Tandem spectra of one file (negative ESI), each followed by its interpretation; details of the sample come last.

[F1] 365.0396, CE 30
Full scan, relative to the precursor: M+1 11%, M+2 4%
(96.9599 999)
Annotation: Reads as inorganic or metal-containing ion. A better scan would help confirm this. RT = 1.0 min

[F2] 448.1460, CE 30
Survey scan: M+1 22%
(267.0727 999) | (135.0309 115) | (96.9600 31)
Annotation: No confident match or formula. RT = 1.0 min

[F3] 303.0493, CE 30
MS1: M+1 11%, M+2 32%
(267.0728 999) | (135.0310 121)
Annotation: [M+Cl]- of C10H12N4O5, probably Inosine, O=c1nc[nH]c2c1ncn2C1OC(CO)C(O)C1O. RT = 1.0 min.
Chance of each structure for C10H12N4O5 [M+Cl]-: Inosine, O=c1nc[nH]c2c1ncn2C1OC(CO)C(O)C1O (0.76); something else (0.24)

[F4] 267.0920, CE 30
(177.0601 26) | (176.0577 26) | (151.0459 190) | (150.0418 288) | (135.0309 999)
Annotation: Tentatively 2'-Deoxyguanosine, N=c1nc(O)c2ncn(C3CC(O)C(CO)O3)c2[nH]1 or a related isomer (C10H13N5O4, [M-H]-). The selected precursor is its M+1 isotope peak. The spectrum may be mixed. RT = 1.1 min

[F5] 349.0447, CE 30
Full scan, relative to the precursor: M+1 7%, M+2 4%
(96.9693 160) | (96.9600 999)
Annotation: Reads as inorganic or metal-containing ion. RT = 1.1 min

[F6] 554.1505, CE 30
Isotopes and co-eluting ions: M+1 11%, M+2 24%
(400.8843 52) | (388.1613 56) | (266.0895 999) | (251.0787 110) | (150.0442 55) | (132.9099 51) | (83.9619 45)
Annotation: Unassigned. RT = 1.1 min

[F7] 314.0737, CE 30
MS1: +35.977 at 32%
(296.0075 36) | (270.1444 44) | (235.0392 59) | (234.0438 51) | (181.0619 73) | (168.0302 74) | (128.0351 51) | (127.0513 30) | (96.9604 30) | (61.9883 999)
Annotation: Unknown. RT = 1.1 min

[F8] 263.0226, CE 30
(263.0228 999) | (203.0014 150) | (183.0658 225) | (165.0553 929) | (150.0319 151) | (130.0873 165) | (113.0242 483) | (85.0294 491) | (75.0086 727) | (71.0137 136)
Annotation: Ion formula probably C9H11O7S-. The spectrum may be mixed. RT = 1.1 min

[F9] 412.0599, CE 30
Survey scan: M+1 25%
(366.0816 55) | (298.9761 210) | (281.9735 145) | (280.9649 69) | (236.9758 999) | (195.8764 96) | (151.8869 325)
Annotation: Reads as inorganic or metal-containing ion. RT = 1.1 min

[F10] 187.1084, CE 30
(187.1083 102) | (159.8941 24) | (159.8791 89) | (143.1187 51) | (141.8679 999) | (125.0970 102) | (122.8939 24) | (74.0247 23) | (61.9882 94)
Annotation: Ion formula C8H15N2O3-; adduct and structure open. Some main peaks are unassigned, so the spectrum may be mixed. The spectrum may be mixed. RT = 1.3 min

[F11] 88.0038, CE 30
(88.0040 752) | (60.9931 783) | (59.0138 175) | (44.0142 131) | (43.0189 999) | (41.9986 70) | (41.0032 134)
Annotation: Precursor loses HCN to 60.9931, CO2 to 44.0142. RT = 1.4 min

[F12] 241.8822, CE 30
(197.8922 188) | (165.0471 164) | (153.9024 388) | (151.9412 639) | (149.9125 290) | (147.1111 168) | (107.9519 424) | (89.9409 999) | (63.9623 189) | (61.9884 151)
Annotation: Reads as inorganic or metal-containing ion. RT = 1.4 min

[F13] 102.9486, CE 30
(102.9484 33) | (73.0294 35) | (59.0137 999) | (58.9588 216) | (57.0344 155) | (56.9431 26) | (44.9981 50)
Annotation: Not annotated. The spectrum may be mixed. RT = 1.5 min

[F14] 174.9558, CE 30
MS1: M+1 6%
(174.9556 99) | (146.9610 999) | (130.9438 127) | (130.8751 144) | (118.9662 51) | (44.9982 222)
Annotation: Reads as inorganic or metal-containing ion. RT = 1.5 min

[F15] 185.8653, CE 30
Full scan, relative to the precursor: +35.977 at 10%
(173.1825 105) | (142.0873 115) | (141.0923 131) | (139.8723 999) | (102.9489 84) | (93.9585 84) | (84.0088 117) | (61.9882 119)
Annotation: Reads as inorganic or metal-containing ion. RT = 1.5 min

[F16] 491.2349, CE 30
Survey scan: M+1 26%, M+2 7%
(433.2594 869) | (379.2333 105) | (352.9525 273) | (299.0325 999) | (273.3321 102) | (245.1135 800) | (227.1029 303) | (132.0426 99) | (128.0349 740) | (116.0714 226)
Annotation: Ion formula C20H35N4O10-; adduct and structure open. This ion alone may not settle the call. Some main peaks are unassigned, so the spectrum may be mixed. RT = 1.5 min

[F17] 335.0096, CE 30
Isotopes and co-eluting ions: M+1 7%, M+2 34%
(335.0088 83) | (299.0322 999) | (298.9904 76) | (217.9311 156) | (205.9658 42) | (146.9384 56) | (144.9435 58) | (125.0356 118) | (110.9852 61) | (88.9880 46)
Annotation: Precursor loses HCl to 299.0322. RT = 1.5 min

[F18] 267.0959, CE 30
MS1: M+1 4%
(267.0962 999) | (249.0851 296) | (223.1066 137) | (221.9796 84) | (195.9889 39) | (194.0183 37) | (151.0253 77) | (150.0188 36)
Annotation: C10H16N2NaO5-; most likely C10H18N2O5 as [M+Na-2H]-. No structure assigned. Likely class: Carboxylic acids and derivatives. This ion alone may not settle the call. RT = 1.5 min

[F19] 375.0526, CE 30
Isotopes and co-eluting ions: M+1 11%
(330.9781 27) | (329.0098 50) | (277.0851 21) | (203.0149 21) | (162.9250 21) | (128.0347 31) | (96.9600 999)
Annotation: Tentative formulas, best first: C12H16N4O6PS- (65% of fragment height). RT = 1.6 min

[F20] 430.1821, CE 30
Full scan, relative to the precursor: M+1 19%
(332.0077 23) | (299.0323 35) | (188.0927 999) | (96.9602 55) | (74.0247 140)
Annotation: Tentative formulas, best first: C18H28N3O9- (58% of fragment height). RT = 1.6 min

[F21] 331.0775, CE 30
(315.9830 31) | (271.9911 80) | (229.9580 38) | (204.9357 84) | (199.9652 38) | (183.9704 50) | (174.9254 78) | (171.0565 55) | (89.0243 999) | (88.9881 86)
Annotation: Tentative formulas, best first: C12H15N2O9- (47% of fragment height). Top candidate: [M-H]- of C12H16N2O9. The spectrum may be mixed. RT = 1.6 min

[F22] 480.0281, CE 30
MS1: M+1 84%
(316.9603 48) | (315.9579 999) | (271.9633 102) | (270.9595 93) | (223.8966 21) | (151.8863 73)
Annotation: Reads as inorganic or metal-containing ion. RT = 1.8 min

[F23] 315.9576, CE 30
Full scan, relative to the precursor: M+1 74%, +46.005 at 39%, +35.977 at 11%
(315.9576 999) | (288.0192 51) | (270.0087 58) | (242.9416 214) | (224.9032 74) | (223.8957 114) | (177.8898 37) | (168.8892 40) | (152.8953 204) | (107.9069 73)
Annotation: Reads as inorganic or metal-containing ion. RT = 1.8 min

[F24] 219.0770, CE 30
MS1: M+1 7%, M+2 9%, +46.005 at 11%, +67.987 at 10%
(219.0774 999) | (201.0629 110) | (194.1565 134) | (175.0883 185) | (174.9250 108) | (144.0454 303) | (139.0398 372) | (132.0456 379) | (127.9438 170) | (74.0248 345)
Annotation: Tentatively 5-hydroxy-l-tryptophan, NC(Cc1c[nH]c2ccc(O)cc12)C(=O)O or a related isomer (C11H12N2O3, [M-H]-). RT = 1.9 min.
Chance of each structure for C11H12N2O3 [M-H]-: 5-hydroxy-l-tryptophan, NC(Cc1c[nH]c2ccc(O)cc12)C(=O)O (0.39); 2-hydroxy-tryptophan, NC(Cc1c(O)[nH]c2ccccc12)C(=O)O (0.13); NC(Cc1c[nH]c2cc(O)ccc12)C(=O)O (0.05); something else (0.43)

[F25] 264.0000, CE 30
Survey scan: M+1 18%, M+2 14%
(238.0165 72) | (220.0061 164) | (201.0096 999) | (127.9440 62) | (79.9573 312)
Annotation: Tentative formulas, best first: C8H10NO5S2- (63% of fragment height). Top candidate: [M-H]- of C8H11NO5S2. RT = 2.0 min

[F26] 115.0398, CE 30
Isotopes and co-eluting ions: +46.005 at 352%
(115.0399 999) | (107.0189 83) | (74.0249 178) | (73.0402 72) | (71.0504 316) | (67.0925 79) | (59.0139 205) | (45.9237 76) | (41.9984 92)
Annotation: Ion formula C5H7O3-; adduct and structure open. A better scan would help confirm this. RT = 2.1 min

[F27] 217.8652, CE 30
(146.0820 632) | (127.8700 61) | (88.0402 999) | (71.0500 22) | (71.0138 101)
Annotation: Reads as inorganic or metal-containing ion. A better scan would help confirm this. The spectrum may be mixed. RT = 2.2 min

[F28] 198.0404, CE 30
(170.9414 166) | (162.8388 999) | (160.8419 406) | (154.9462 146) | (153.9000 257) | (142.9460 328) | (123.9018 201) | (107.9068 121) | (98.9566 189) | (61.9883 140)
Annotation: Reads as inorganic or metal-containing ion. The spectrum may be mixed. RT = 2.3 min

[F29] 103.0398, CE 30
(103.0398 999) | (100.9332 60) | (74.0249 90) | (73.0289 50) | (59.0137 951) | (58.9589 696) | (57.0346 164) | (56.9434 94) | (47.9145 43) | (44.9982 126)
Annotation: Not annotated. The spectrum may be mixed. RT = 2.3 min

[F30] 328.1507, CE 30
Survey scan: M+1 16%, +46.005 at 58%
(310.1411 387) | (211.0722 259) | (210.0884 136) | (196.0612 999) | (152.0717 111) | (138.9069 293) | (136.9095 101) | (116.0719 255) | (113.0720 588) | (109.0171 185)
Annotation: [M-H]- of C14H23N3O6; probably Pro-Asp-Val, CC(C)C(NC(=O)C(CC(=O)O)NC(=O)C1CCCN1)C(=O)O or a near isomer. RT = 2.4 min.
Chance of each structure for C14H23N3O6 [M-H]-: Pro-Asp-Val, CC(C)C(NC(=O)C(CC(=O)O)NC(=O)C1CCCN1)C(=O)O (0.72); something else (0.28)

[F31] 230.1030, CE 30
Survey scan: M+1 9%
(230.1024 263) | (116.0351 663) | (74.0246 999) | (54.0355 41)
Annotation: C10H16NO5-; most likely C10H17NO5 as [M-H]-. No structure assigned. Likely class: Carboxylic acids and derivatives. RT = 2.5 min

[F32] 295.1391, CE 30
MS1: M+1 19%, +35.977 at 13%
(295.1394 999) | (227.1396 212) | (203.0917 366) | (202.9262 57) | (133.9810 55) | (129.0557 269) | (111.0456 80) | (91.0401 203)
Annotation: Ion formula probably C12H23O8-. RT = 2.7 min

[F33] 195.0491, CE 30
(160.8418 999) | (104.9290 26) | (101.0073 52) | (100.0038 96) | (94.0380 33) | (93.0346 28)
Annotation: Ion formula probably C9H8NO4-. The selected precursor is its M+1 isotope peak. The spectrum may be mixed. RT = 2.8 min

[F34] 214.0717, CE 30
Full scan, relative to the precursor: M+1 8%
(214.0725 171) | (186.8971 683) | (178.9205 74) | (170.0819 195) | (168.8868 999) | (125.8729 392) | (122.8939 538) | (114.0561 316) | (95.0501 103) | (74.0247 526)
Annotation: C9H12NO5-; most likely C9H13NO5 as [M-H]-. No structure assigned. Some main peaks are unassigned, so the spectrum may be mixed. RT = 2.9 min

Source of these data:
Source: Mus musculus
Mass spectrometer: Thermo Orbitrap Exploris 120
Extract: 80% methanol-water
Strain: C57BL/6J
Material: ileal contents
Time: 8 weeks
Dose: 0 mg/kg
Treatment: saline control (gavage)
Project: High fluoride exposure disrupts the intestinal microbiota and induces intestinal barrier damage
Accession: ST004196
